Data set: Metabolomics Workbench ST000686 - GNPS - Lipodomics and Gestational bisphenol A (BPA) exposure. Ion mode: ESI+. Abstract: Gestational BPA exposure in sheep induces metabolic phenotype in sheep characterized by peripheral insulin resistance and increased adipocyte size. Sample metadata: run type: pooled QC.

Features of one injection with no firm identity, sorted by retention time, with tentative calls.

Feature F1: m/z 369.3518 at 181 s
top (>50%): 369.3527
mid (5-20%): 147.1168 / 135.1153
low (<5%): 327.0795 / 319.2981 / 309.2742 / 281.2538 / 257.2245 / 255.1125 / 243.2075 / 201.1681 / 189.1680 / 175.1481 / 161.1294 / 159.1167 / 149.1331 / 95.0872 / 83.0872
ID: Composition C27H45+; not identified further.

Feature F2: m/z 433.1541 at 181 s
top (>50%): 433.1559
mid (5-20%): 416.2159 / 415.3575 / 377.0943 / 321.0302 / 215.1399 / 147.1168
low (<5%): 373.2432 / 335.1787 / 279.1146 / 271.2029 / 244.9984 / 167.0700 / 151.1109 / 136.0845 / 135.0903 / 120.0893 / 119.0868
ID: Neutral losses: H3PO4 to 335.1787. By mass alone: 147.1168 C11H15+.

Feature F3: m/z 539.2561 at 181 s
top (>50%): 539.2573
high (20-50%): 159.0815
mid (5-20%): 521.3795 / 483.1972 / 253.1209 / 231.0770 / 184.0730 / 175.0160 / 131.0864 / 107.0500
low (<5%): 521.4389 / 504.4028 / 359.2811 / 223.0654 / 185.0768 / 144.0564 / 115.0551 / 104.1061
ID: By mass alone: 131.0864 C10H11+, 115.0551 C9H7+, 107.0500 C7H7O+, 104.1061 C5H14NO+.

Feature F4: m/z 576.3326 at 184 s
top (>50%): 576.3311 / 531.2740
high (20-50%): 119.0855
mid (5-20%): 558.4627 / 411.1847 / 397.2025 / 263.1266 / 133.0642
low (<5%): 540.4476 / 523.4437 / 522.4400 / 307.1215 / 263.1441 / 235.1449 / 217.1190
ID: Neutral losses: C2H7N to 531.2740. By mass alone: 119.0855 C9H11+.

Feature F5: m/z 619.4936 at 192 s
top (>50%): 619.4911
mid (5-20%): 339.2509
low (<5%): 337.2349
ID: Best ion formula, uncertain: C36H68NaO6+.
Peaks:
  337.2349 C18H34NaO4+
  619.4911 precursor

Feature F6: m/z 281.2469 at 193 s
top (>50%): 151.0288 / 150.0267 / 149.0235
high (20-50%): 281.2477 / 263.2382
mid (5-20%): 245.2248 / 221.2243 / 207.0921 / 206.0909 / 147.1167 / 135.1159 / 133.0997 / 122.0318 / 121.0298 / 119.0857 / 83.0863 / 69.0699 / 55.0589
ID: By mass alone: 83.0863 C6H11+, 69.0699 C5H9+.

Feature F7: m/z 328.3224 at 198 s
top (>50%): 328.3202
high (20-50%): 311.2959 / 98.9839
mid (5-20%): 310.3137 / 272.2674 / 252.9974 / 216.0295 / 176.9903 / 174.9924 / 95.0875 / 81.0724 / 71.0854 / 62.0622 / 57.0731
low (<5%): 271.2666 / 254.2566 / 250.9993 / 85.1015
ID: Composition C20H42NO2+; not identified further.

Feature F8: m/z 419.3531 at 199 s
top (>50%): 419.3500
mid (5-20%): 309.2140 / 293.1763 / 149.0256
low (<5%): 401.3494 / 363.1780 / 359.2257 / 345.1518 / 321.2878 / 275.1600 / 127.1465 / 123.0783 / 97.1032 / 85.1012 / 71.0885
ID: Best ion formula, uncertain: C27H47O3+.

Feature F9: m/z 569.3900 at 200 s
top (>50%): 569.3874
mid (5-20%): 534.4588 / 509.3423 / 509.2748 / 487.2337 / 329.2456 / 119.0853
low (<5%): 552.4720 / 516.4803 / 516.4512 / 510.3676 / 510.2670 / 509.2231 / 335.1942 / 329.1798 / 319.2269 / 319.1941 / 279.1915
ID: By mass alone: 119.0853 C9H11+.

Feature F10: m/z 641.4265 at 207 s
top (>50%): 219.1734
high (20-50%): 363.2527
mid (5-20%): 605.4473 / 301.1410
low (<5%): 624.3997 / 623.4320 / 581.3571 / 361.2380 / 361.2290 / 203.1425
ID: Ranked ion formulas (unconfirmed): C36H57N4O6+ (score 0.12, explains 89%).

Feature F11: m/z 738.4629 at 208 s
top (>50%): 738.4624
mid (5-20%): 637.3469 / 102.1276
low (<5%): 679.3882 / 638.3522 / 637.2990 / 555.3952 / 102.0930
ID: Neutral losses: C3H9N to 679.3882. By mass alone: 102.1276 C6H16N+.

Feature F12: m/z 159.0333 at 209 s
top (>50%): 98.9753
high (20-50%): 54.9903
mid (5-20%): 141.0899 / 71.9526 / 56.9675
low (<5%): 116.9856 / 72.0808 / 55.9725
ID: Likely inorganic or metal-containing ion.

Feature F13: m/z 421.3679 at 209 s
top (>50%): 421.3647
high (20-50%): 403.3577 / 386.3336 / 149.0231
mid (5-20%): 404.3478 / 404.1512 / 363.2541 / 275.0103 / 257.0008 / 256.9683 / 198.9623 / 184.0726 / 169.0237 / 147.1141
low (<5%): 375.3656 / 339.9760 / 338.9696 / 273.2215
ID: Neutral losses: H2O to 403.3577. By mass alone: 169.0237 C6H5N2O4+.

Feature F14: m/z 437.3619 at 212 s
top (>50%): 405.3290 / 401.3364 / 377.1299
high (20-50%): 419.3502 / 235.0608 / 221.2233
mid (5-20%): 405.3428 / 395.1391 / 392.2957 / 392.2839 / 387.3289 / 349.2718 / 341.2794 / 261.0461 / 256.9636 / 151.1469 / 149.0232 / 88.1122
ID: Neutral losses: H2O to 419.3502. By mass alone: 88.1122 C5H14N+.

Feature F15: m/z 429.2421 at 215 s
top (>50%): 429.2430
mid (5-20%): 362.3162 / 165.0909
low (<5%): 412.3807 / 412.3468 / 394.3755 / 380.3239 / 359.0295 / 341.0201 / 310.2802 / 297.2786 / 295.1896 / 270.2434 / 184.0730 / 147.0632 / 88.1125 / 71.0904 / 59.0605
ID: By mass alone: 88.1125 C5H14N+, 59.0605 C2H7N2+.

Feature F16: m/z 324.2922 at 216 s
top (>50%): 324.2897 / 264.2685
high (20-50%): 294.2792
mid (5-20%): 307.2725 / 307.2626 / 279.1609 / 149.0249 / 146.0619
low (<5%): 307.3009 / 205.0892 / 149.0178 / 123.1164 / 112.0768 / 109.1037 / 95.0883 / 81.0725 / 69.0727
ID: Best ion formula, uncertain: C20H38NO2+.
Peaks:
  112.0768 C6H10NO+
  123.1164 C9H15+
  264.2685 C18H34N+ (C2H4O2 lost)
  294.2792 C19H36NO+ (CH2O lost)
  307.2626 C20H35O2+ (NH3 lost)
  324.2897 precursor

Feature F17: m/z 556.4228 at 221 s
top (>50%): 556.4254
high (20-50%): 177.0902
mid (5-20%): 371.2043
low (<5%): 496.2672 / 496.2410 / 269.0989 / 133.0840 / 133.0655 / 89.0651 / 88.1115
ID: Ranked ion formulas (unconfirmed): C31H58NO7+ (score 0.34, explains 60%).

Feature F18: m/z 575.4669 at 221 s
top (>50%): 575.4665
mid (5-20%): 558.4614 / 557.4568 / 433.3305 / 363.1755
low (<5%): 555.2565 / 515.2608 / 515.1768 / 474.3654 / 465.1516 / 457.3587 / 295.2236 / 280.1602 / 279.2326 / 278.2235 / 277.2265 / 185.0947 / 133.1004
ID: Best ion formula, uncertain: C36H63O5+.

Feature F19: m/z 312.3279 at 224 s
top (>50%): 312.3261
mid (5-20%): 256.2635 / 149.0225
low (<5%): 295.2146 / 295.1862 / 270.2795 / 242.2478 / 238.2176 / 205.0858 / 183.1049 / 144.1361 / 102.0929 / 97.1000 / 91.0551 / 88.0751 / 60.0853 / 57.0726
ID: Best ion formula, uncertain: C20H42NO+.
Peaks:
  88.0751 C4H10NO+
  242.2478 C15H32NO+ (C5H10 lost)
  256.2635 C16H34NO+ (C4H8 lost)
  312.3261 precursor

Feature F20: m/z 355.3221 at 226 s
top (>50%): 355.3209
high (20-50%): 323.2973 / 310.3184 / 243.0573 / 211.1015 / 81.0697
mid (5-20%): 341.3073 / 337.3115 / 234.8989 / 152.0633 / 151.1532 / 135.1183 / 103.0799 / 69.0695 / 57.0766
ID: Best ion formula, uncertain: C22H43O3+.

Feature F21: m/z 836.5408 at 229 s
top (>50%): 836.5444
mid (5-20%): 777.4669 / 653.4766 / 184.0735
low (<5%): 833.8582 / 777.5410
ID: Likely the lipid PC 36:4;O2 (C44H80NO10P, [M+Na]+). This ion alone may not settle the call.
Peaks:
  777.4669 C41H71NaO10P+ (C3H9N lost)
  777.5410 C43H79NaO8P+ (CHNO2 lost)
  836.5444 precursor

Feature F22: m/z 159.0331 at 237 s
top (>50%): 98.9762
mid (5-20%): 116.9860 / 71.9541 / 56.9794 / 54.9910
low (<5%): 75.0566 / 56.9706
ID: Likely inorganic or metal-containing ion.

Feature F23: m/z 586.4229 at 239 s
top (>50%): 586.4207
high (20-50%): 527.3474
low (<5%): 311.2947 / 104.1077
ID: Likely the lipid LPC O-22:1 (C30H62NO6P, [M+Na]+).
Peaks:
  104.1077 C5H14NO+
  527.3474 C27H53NaO6P+ (C3H9N lost)
  586.4207 precursor

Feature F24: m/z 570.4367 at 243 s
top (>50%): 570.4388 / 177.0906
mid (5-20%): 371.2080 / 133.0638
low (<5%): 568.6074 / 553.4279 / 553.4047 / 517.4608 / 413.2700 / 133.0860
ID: Ranked ion formulas (unconfirmed): C32H60NO7+ (score 0.65, explains 66%). If C32H60NO7+: main product ions: 371.2080 C19H31O7+, 177.0906 C11H13O2+, 133.0638 C9H9O+.

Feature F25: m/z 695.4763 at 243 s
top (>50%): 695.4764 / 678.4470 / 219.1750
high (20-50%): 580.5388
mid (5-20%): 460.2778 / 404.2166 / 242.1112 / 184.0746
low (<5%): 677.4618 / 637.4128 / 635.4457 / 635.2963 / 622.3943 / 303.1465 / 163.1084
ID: Best ion formula, uncertain: C40H63N4O6+.
Peaks:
  219.1750 C15H23O+
  404.2166 C21H30N3O5+
  460.2778 C25H38N3O5+
  678.4470 C40H60N3O6+ (NH3 lost)
  695.4764 precursor
